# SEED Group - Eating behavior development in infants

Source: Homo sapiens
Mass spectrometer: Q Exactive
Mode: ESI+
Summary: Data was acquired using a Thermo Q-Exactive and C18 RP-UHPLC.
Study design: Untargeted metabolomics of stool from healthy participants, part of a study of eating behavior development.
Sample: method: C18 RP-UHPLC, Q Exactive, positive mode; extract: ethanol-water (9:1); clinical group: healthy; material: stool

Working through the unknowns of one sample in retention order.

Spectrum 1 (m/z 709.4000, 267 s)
55.0548 16 C4H7+
67.0545 21 C5H7+
73.0287 16 C3H5O2+
73.0652 11 C4H9O+
79.0544 49 C6H7+
81.0336 71 C5H5O+
81.0700 31 C6H9+
83.0493 49 C5H7O+
87.0442 29 C4H7O2+
89.0598 100 C4H9O2+
91.0542 34 C7H7+
93.0698 27 C7H9+
95.0491 32 C6H7O+
95.0855 22 C7H11+
97.0649 21 C6H9O+
105.0699 37 C8H9+
107.0493 20 C7H7O+
107.0857 12 C8H11+
109.0650 12 C7H9O+
117.0701 15 C9H9+
119.0855 16 C9H11+
121.1014 12 C9H13+
123.0804 15 C8H11O+
129.0701 12 C10H9+
131.0854 31 C10H11+
133.0861 47
133.1012 17
135.0806 11 C9H11O+
145.1015 14 C11H13+
147.1172 13 C11H15+
149.0963 12 C10H13O+
157.1010 14 C12H13+
159.1173 14 C12H15+
177.1130 15 C8H17O4+
447.3483 15
709.3989 82 precursor
C32H62NaO15+; most likely C32H62O15 as [M+Na]+. No structure assigned.
Candidates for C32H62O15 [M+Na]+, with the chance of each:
  CCCCCCCC(=O)OCCOCCOCCOCCOCCOCCOCCOCCOCCOCCOCCOCC(=O)O, p=21%
  CCCCC(CC)C(=O)OCCOCCOCCOCCOCCOCCOCCOCCOCCOCCOCCOCC(=O)O, p=15%
  not listed, p=64%

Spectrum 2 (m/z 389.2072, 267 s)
273.1595 6 C16H21N2O2+
301.1541 100 C17H21N2O3+
302.1599 17
353.1862 12 C21H25N2O3+
389.2073 14 precursor
Ion formula probably C21H29N2O5+.

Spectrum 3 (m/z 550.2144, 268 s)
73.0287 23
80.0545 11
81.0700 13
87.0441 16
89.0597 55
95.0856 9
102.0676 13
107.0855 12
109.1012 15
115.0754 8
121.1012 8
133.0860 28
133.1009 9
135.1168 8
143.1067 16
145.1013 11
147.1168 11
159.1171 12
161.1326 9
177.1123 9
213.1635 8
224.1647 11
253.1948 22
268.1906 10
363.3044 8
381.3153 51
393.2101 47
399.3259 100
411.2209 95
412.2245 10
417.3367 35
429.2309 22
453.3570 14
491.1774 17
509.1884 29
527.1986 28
Low-mass fragments fit 161.1326 C12H17+, 159.1171 C12H15+, 147.1168 C11H15+, 145.1013 C11H13+, 143.1067 C8H15O2+, 135.1168 C10H15+, 121.1012 C9H13+, 115.0754 C6H11O2+, 109.1012 C8H13+, 107.0855 C8H11+, 95.0856 C7H11+, 89.0597 C4H9O2+, 87.0441 C4H7O2+, 81.0700 C6H9+, 73.0287 C3H5O2+. Commonly read as 89.0597 (polyethylene glycol unit), though other structures fit.

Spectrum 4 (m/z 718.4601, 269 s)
67.0546 6 C5H7+
73.0287 8 C3H5O2+
81.0336 6 C5H5O+
87.0442 6 C4H7O2+
89.0598 30 C4H9O2+
109.1013 7 C8H13+
133.0860 17
177.1125 4 C8H17O4+
199.1329 100 C11H19O3+
C33H68NO15+; most likely C33H64O15 as [M+NH4]+. No structure assigned.

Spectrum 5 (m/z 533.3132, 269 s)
73.0287 12 C3H5O2+
81.0701 16 C6H9+
87.0440 20 C4H7O2+
89.0598 99
95.0855 12 C7H11+
107.0856 15 C8H11+
109.1012 17 C8H13+
121.1014 10 C9H13+
125.0962 11 C8H13O+
133.0860 44
133.1006 8
135.1168 10 C10H15+
143.1068 23 C8H15O2+
144.1101 8
145.1014 9 C11H13+
159.1168 12 C12H15+
161.1324 9 C12H17+
177.1125 13
213.1638 9 C16H21+
215.1274 9 C11H19O4+
253.1948 28 C19H25+
273.1497 21 C17H21O3+
281.2262 11 C21H29+
295.1629 39
317.1764 49
317.6783 17
339.1897 48
339.6925 17
361.2031 28 C18H33O5S+
361.7055 13
381.3156 41
383.2166 13
399.3260 100
400.3278 11
417.3358 22
447.3481 11
C27H49O8S+; most likely C27H48O8S as [M+H]+. No structure assigned. Class: Steroids and steroid derivatives.

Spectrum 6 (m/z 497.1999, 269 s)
73.0286 23 C3H5O2+
79.0543 11 C6H7+
81.0701 29 C6H9+
87.0442 18 C4H7O2+
89.0598 61 C4H9O2+
91.0543 17 C7H7+
93.0701 13 C7H9+
95.0491 23 C6H7O+
95.0856 22 C7H11+
102.0675 10
105.0698 21 C8H9+
107.0857 18 C8H11+
109.1013 17 C8H13+
117.0699 55 C9H9+
119.0856 12 C9H11+
121.1013 14 C9H13+
131.0856 20 C10H11+
133.0861 27
133.1011 34
135.1169 14 C10H15+
145.1014 17 C11H13+
147.1167 15 C11H15+
157.1011 20 C12H13+
159.1169 15 C12H15+
161.1325 10 C12H17+
175.1119 40 C12H15O+
235.1333 14 C14H19O3+
253.1948 13 C19H25+
317.1361 25 C16H22NaO5+
377.1570 44 C18H26NaO7+
381.3156 27
399.3261 43
417.3361 13
437.1776 64 C20H30NaO9+
447.3484 10
497.1993 100 precursor
Ion formula probably C22H34NaO11+.

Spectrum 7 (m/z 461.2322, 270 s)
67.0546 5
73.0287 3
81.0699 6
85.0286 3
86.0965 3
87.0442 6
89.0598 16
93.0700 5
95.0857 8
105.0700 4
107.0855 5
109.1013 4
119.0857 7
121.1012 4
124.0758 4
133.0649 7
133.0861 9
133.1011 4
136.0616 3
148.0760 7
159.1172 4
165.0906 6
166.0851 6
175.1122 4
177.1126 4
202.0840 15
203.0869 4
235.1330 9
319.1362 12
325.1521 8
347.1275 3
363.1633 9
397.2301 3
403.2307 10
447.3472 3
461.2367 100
Low-mass fragments fit 159.1172 C12H15+, 136.0616 C5H6N5+, 124.0758 C7H10NO+, 121.1012 C9H13+, 119.0857 C9H11+, 109.1013 C8H13+, 107.0855 C8H11+, 105.0700 C8H9+, 95.0857 C7H11+, 93.0700 C7H9+, 89.0598 C4H9O2+, 87.0442 C4H7O2+, 86.0965 C5H12N+, 85.0286 C4H5O2+, 81.0699 C6H9+, 73.0287 C3H5O2+, 67.0546 C5H7+. Commonly read as 136.0616 (protonated adenine), 89.0598 (polyethylene glycol unit), 86.0965 (leucine or isoleucine immonium), though other structures fit.

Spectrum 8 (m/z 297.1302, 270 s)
67.0546 4 C5H7+
95.0856 72 C7H11+
155.1067 8 C9H15O2+
215.1281 8 C11H19O4+
237.1098 34 C11H18NaO4+
297.1305 100 precursor
C13H22NaO6+; most likely C13H22O6 as [M+Na]+. No structure assigned.
Candidates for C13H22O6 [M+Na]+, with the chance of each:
  (3,5-diacetyloxy-2,4-dimethylpentyl) acetate, CC(=O)OCC(C)C(OC(C)=O)C(C)COC(C)=O, p=5%
  2,2-bis(acetyloxymethyl)pentyl acetate, CCCC(COC(C)=O)(COC(C)=O)COC(C)=O, p=5%
  4,7-diacetyloxyheptyl acetate, CC(=O)OCCCC(CCCOC(C)=O)OC(C)=O, p=4%
  not listed, p=86%

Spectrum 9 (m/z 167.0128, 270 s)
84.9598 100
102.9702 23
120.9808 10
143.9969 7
Reads as inorganic or metal-containing ion.

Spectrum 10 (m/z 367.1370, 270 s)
67.0546 4 C5H7+
79.0545 6 C6H7+
81.0700 15 C6H9+
83.0494 6 C5H7O+
85.0285 4 C4H5O2+
93.0700 7 C7H9+
95.0856 23 C7H11+
105.0699 30 C8H9+
107.0855 7 C8H11+
109.1012 5 C8H13+
119.0857 7 C9H11+
121.1013 4 C9H13+
123.0804 70 C8H11O+
124.0760 11
125.0841 5
126.0918 4
141.0911 6 C8H13O2+
147.1170 8 C11H15+
165.0912 9 C10H13O2+
165.1277 6 C11H17O+
166.0863 74
167.0896 6
183.1022 8 C10H15O3+
247.0940 22 C12H16NaO4+
247.1287 5
264.0542 5
307.1146 100 C14H20NaO6+
307.1510 40
307.1876 5
308.1181 9
367.1357 76 precursor
C16H24NaO8+; most likely C16H24O8 as [M+Na]+. No structure assigned.
Candidates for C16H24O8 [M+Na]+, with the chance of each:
  CC(=O)OC1C(C)C(C)C(OC(C)=O)C(OC(C)=O)C1OC(C)=O, p=20%
  [(2R,3S)-2,3,5-triacetyloxyoct-7-enyl] acetate, C=CCC(CC(OC(C)=O)C(COC(C)=O)OC(C)=O)OC(C)=O, p=5%
  (2,3,4-triacetyloxy-5-methylcyclohexyl)methyl acetate, CC(=O)OCC1CC(C)C(OC(C)=O)C(OC(C)=O)C1OC(C)=O, p=3%
  not listed, p=72%

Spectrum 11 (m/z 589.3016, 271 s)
89.0597 7
299.1383 14 C17H19N2O3+
301.1541 7 C17H21N2O3+
333.1833 21 C21H23N3O+•
346.1916 41 C22H24N3O+
347.1951 5
348.2073 40 C22H26N3O+
349.2109 4
392.1968 15 C23H26N3O3+
405.2048 10
406.2126 23 C24H28N3O3+
421.2359 18
447.2149 6
464.2181 100 C26H30N3O5+
465.2249 56 C26H31N3O5+•
466.2319 13 C26H32N3O5+
589.3026 27 precursor
C33H41N4O6+; most likely C33H40N4O6 as [M+H]+. No structure assigned. Class: Tetrapyrroles and derivatives.
Candidates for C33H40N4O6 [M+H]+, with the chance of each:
  CC=C1C(=CC2=NC(=Cc3[nH]c(CC4NC(=O)C(CC)=C4C)c(C)c3CCC(=O)O)C(CCC(=O)O)=C2C)NC(=O)C1C (in silico), p=10%
  not listed, p=90%

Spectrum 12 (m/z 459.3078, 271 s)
67.0547 2 C5H7+
69.0703 1 C5H9+
73.0286 1 C3H5O2+
81.0701 2 C6H9+
86.0964 1
87.0441 2 C4H7O2+
89.0598 9
93.0699 1 C7H9+
95.0854 2 C7H11+
105.0700 1 C8H9+
107.0854 1 C8H11+
109.1013 3 C8H13+
119.0857 1 C9H11+
121.1011 1 C9H13+
124.0759 1
130.0500 2
131.0854 1 C10H11+
133.0860 4
133.1015 1
135.1163 1 C10H15+
145.1010 1 C11H13+
146.0581 2
159.1170 2 C12H15+
165.0914 3 C10H13O2+
166.0853 2
177.1127 1
199.1328 3 C11H19O3+
202.0838 15
203.0877 1
279.2328 1 C18H31O2+
281.1622 1
325.1519 7
447.3462 1
459.3087 100 precursor
C26H44NaO5+; most likely C26H44O5 as [M+Na]+. No structure assigned. This ion alone may not settle the call.

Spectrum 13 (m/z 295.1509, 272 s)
71.0494 19 C4H7O+
81.0700 2 C6H9+
83.0856 3 C6H11+
93.0699 5 C7H9+
95.0855 13 C7H11+
107.0855 6 C8H11+
109.1012 2 C8H13+
135.1168 16 C10H15+
153.1274 22 C10H17O+
175.1098 6 C10H16NaO+
209.2013 8
213.1487 2 C12H21O3+
235.1306 47 C12H20NaO3+
236.1336 2
295.1511 100 precursor
C14H24NaO5+; most likely C14H24O5 as [M+Na]+. No structure assigned. A better scan would help confirm this.

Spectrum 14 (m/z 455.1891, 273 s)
67.0546 5 C5H7+
79.0543 4 C6H7+
81.0701 12 C6H9+
85.0648 6 C5H9O+
87.0441 5 C4H7O2+
89.0598 12 C4H9O2+
91.0540 5 C7H7+
93.0700 17 C7H9+
95.0855 19 C7H11+
105.0699 12 C8H9+
107.0856 9 C8H11+
109.1013 12 C8H13+
119.0856 16 C9H11+
121.1013 10 C9H13+
131.0857 9 C10H11+
133.0866 5
133.1012 38
135.1167 7 C10H15+
145.1010 6 C11H13+
147.1169 17 C11H15+
149.1328 4 C11H17+
157.1013 5 C12H13+
159.1171 7 C12H15+
161.1322 6 C12H17+
175.1118 22 C12H15O+
175.1478 5 C13H19+
191.1795 8 C14H23+
193.1225 17 C12H17O2+
201.1646 5 C15H21+
215.1045 23 C12H16NaO2+
275.1251 31 C14H20NaO4+
335.1464 46 C16H24NaO6+
357.2793 6
375.2894 7
395.1679 50 C18H28NaO8+
455.1877 100 precursor
C20H32NaO10+; most likely C20H32O10 as [M+Na]+. No structure assigned.
Candidates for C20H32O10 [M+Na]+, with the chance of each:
  5,6,7,8-tetraacetyloxydodecanoic acid, CCCCC(OC(C)=O)C(OC(C)=O)C(OC(C)=O)C(CCCC(=O)O)OC(C)=O, p=20%
  not listed, p=80%

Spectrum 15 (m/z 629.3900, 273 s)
73.0286 20 C3H5O2+
81.0700 15 C6H9+
87.0441 13 C4H7O2+
89.0598 52 C4H9O2+
93.0700 9 C7H9+
95.0856 12 C7H11+
102.0676 9
107.0856 13 C8H11+
109.1012 28 C8H13+
119.0856 8 C9H11+
127.1117 29 C8H15O+
133.0860 28
135.1168 10 C10H15+
141.0183 12 C6H5O4+
145.1013 15 C11H13+
147.1166 10 C11H15+
149.1326 8 C11H17+
159.1169 16 C12H15+
161.1327 9 C12H17+
162.1124 12
173.1326 8 C13H17+
199.1483 9 C15H19+
201.1637 14 C15H21+
202.0840 10
213.1639 14 C16H21+
215.1794 8 C16H23+
227.1795 9 C17H23+
253.1949 23 C19H25+
255.2105 11 C19H27+
295.2414 9 C22H31+
329.1474 13
363.3047 29
381.3155 100
382.3194 13
399.3261 72 C27H43O2+
417.3375 13 C27H45O3+
C33H57O11+; most likely C33H56O11 as [M+H]+. No structure assigned. Class: Steroids and steroid derivatives.

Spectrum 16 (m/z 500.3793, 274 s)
57.0340 6 C3H5O+
59.0496 100 C3H7O+
117.0910 41 C6H13O2+
175.1330 15 C9H19O3+
233.1747 5 C12H25O4+
Likely PPG (8), CC(O)COC(C)COC(C)COC(C)COC(C)COC(C)COC(C)COC(C)CO (C24H50O9, [M+NH4]+). Class: Organooxygen compounds.
Candidates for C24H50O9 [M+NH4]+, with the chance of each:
  PPG (8), CC(O)COC(C)COC(C)COC(C)COC(C)COC(C)COC(C)COC(C)CO, p=72%
  CC(O)COC(C)COC(C)COC(C)COCC(C)OCC(C)OCC(C)OCC(C)O, p=6%
  not listed, p=22%
